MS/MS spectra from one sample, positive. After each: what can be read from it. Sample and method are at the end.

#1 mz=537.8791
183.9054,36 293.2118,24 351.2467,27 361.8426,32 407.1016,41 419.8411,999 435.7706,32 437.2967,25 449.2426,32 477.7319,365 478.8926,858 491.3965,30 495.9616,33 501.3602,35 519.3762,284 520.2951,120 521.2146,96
Likely inorganic or metal-containing ion. This scan alone may not settle the call. Observed at 529 s.

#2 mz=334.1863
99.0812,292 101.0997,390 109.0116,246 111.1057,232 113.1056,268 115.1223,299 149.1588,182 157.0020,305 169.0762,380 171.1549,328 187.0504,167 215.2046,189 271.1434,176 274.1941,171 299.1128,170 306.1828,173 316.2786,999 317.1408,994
Tentative composition C15H28NO7+. This scan alone may not settle the call. Observed at 530 s.

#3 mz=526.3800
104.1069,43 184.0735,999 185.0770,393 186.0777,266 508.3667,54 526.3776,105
Tentative composition C26H55NO7P+. The selected precursor is its M+2 isotope peak. Observed at 530 s.

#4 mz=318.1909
95.0853,87 [C7H11+] 97.0646,461 [C6H9O+] 99.0438,999 [C5H7O2+] 101.0595,158 [C5H9O2+] 109.0648,44 [C7H9O+] 109.1006,55 [C8H13+] 111.0442,46 [C6H7O2+] 111.0804,40 [C7H11O+] 113.0596,106 [C6H9O2+] 115.0753,375 [C6H11O2+] 123.0804,99 [C8H11O+] 125.0598,50 [C7H9O2+] 141.0909,82 [C8H13O2+] 145.0496,49 [C6H9O4+] 157.0861,321 [C8H13O3+] 169.0858,75 [C9H13O3+] 276.8181,100 294.8298,55
Ion C15H28NO6+, likely [M+NH4]+ of C15H24O6; structure open. Observed at 532 s.
Candidates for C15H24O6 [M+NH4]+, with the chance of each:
  CC=COC1C(C2COC(C)(C)O2)OC2OC(C)(C)OC21: 0.11
  none of these: 0.89

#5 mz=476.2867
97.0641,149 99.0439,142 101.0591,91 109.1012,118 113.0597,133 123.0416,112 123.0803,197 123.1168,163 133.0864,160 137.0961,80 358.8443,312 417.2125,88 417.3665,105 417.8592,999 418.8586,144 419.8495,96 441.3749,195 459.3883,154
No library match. Formula: undetermined. Small ions: 137.0961 C9H13O+, 133.0864 C6H13O3+, 123.1168 C9H15+, 123.0803 C8H11O+, 113.0597 C6H9O2+, 109.1012 C8H13+, 99.0439 C5H7O2+. Often a marker: 133.0864 (polyethylene glycol unit); isomers are possible. Observed at 532 s.

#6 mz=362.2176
97.0645,838 [C6H9O+] 99.0439,999 [C5H7O2+] 101.0594,371 [C5H9O2+] 109.0649,151 [C7H9O+] 111.0803,295 [C7H11O+] 113.0594,676 [C6H9O2+] 115.0753,440 [C6H11O2+] 123.0805,349 [C8H11O+] 131.0701,231 [C6H11O3+] 132.1380,144 137.0950,122 157.0856,350 [C8H13O3+] 167.1882,105 260.1112,136 286.7311,114 308.3730,110 319.8331,268 320.8361,322
Ion C17H32NO7+, likely [M+NH4]+ of C17H28O7; structure open. Observed at 536 s.

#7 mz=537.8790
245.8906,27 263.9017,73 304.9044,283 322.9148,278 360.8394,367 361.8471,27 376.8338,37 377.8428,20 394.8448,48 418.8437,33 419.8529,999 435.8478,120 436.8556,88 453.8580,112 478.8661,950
Likely inorganic or metal-containing ion. Observed at 539 s.

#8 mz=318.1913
95.0852,67 [C7H11+] 97.0646,407 [C6H9O+] 99.0439,999 [C5H7O2+] 101.0597,105 [C5H9O2+] 109.0648,64 [C7H9O+] 111.0433,46 [C6H7O2+] 111.0807,45 [C7H11O+] 113.0597,122 [C6H9O2+] 115.0753,349 [C6H11O2+] 123.0805,84 [C8H11O+] 125.0598,40 127.0753,40 [C7H11O2+] 137.0965,43 [C9H13O+] 141.0909,69 [C8H13O2+] 143.0701,36 153.0906,37 157.0860,426 [C8H13O3+] 276.8188,44
Ion C15H28NO6+, likely [M+NH4]+ of C15H24O6; structure open. Observed at 541 s.
Candidates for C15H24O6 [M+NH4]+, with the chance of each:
  CC=COC1C(C2COC(C)(C)O2)OC2OC(C)(C)OC21: 0.11
  none of these: 0.89

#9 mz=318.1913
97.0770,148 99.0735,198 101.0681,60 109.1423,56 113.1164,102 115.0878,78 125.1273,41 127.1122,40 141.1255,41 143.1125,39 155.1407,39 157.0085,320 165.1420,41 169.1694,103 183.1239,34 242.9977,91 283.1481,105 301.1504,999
The ion is C15H28NO6+. This scan alone may not settle the call. Observed at 542 s.

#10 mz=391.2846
95.0856,741 [C7H11+] 97.0647,912 [C6H9O+] 99.0437,790 [C5H7O2+] 101.0595,599 [C5H9O2+] 109.0650,283 [C7H9O+] 109.1013,632 [C8H13+] 111.0815,402 [C7H11O+] 113.0599,999 [C6H9O2+] 115.0750,628 [C6H11O2+] 123.0805,435 [C8H11O+] 123.1169,676 [C9H15+] 127.0758,390 [C7H11O2+] 137.1330,350 [C10H17+] 141.0906,396 [C8H13O2+] 265.2177,419 331.8942,296 374.2349,285 374.3067,299
Tentative composition C24H39O4+. Observed at 542 s.
Candidates, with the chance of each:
  Tasnemoxide A, CC1=C(CCC(C)(O)C=CCC2(C)CCC(C(C)C(=O)O)OO2)C(C)(C)CCC1 as [M+H-H2O]+: 0.09
  C=CC(=O)OCCCOC(=O)C1CCC2CC(C3CCC(C)CC3)CCC2C1 as [M+H]+: 0.04
  none of these: 0.87

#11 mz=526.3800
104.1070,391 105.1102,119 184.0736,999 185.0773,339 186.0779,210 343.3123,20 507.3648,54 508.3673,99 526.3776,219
Tentative composition C26H55NO7P+. The selected precursor is its M+2 isotope peak. Observed at 547 s.

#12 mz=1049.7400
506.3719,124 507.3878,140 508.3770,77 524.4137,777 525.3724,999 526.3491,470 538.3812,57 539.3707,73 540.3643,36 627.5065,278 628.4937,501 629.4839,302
Tentative composition C52H109N2O14P2+. The selected precursor is its M+2 isotope peak. Observed at 552 s.

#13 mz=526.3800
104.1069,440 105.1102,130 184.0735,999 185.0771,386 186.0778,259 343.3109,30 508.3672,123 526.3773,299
Tentative composition C26H55NO7P+. The selected precursor is its M+2 isotope peak. Observed at 557 s.

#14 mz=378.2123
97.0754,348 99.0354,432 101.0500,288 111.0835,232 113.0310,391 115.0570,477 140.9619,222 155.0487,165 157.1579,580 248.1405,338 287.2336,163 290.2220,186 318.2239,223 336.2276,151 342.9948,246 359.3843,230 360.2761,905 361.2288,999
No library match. Formula: undetermined. Small ions: 97.0754 C5H9N2+. Observed at 558 s.

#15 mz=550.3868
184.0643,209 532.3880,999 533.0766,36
The ion is C28H57NO7P+. This scan alone may not settle the call. Much of the strong signal is not assigned to this ion. Observed at 560 s.

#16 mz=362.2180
97.0647,890 [C6H9O+] 99.0439,999 [C5H7O2+] 101.0594,487 [C5H9O2+] 107.0854,185 [C8H11+] 109.1016,157 [C8H13+] 111.0803,201 [C7H11O+] 113.0597,516 [C6H9O2+] 115.0753,334 [C6H11O2+] 121.1002,190 [C9H13+] 123.0808,400 [C8H11O+] 125.0596,165 [C7H9O2+] 131.0702,163 [C6H11O3+] 141.0909,230 [C8H13O2+] 157.0861,181 [C8H13O3+] 243.1596,190 [C13H23O4+] 269.3007,209 319.8308,242 320.8378,298
Ion C17H32NO7+, likely [M+NH4]+ of C17H28O7; structure open. Observed at 560 s.

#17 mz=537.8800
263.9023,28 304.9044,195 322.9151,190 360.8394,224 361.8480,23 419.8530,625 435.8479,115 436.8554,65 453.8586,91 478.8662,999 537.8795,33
Likely inorganic or metal-containing ion. Observed at 563 s.

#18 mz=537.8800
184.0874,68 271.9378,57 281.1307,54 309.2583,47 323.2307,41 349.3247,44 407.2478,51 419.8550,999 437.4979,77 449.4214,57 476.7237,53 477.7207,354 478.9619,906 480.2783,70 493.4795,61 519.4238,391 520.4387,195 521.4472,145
Likely inorganic or metal-containing ion. This scan alone may not settle the call. Observed at 563 s.

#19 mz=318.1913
95.0854,64 [C7H11+] 97.0646,428 [C6H9O+] 99.0439,999 [C5H7O2+] 101.0597,148 [C5H9O2+] 109.1010,43 [C8H13+] 111.0439,53 [C6H7O2+] 111.0800,41 [C7H11O+] 113.0598,88 [C6H9O2+] 115.0753,307 [C6H11O2+] 123.0804,68 [C8H11O+] 127.0759,42 [C7H11O2+] 137.0960,35 141.0910,54 [C8H13O2+] 145.0492,42 [C6H9O4+] 157.0860,328 [C8H13O3+] 165.0906,41 [C10H13O2+] 169.0865,66 [C9H13O3+] 276.8191,50
Ion C15H28NO6+, likely [M+NH4]+ of C15H24O6; structure open. Observed at 564 s.
Candidates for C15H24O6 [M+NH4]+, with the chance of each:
  CC=COC1C(C2COC(C)(C)O2)OC2OC(C)(C)OC21: 0.11
  none of these: 0.89

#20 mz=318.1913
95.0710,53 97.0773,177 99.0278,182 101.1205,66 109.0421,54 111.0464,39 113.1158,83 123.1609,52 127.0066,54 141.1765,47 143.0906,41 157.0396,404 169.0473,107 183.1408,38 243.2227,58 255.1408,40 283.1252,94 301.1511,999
The ion is C15H28NO6+. This scan alone may not settle the call. Observed at 564 s.

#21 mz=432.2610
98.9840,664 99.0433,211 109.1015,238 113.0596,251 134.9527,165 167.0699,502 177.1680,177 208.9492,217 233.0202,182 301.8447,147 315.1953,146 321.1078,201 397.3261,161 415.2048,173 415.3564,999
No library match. Formula: undetermined. Small ions: 113.0596 C6H9O2+, 109.1015 C8H13+. Observed at 567 s.

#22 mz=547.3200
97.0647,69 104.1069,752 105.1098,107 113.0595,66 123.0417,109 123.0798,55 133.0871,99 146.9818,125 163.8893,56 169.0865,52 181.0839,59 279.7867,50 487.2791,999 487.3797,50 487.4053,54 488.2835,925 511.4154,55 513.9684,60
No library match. Formula: undetermined. Small ions: 169.0865 C9H13O3+, 113.0595 C6H9O2+, 104.1069 C5H14NO+, 97.0647 C6H9O+. Often a marker: 104.1069 (choline); isomers are possible. Observed at 570 s.

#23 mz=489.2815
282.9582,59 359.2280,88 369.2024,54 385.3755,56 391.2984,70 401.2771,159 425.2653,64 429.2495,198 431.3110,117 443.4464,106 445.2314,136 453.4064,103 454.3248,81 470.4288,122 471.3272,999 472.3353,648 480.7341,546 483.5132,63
Tentative composition C26H42NaO7+. This scan alone may not settle the call. Observed at 571 s.

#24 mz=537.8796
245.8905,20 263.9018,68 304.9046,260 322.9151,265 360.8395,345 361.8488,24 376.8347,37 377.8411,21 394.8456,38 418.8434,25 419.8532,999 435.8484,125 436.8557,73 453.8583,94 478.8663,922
Likely inorganic or metal-containing ion. Observed at 572 s.

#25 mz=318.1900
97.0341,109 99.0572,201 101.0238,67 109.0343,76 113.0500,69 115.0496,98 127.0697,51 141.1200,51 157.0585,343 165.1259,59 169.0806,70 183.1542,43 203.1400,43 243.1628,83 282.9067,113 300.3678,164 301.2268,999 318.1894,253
The ion is C15H28NO6+. This scan alone may not settle the call. Much of the strong signal is not assigned to this ion. Observed at 574 s.

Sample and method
Species: Homo sapiens
MS platform: LTQ Velos ETD
Sample: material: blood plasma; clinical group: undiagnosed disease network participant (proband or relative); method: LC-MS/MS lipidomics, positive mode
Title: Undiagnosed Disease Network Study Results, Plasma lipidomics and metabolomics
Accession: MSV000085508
